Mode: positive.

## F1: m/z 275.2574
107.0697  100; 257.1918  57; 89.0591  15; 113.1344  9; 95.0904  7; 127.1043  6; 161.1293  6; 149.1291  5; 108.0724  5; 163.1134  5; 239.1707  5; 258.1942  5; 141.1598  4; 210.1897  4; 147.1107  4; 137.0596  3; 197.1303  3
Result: Likely formula C16H34O3 ([M+H]+, ion C16H35O3+). RT = 6.7 min.
Possible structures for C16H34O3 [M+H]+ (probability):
- 49% 2-(2-dodecoxyethoxy)ethanol, CCCCCCCCCCCCOCCOCCO
- 51% other
Fragment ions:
- 107.0697 C4H11O3+

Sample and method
Organism: Homo sapiens
Instrument: maXis
Preparation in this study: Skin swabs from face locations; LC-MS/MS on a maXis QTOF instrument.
Material: facial skin swab
Treatment: Colgate facial cleanser
Time: day 14, 24 hours after use
Data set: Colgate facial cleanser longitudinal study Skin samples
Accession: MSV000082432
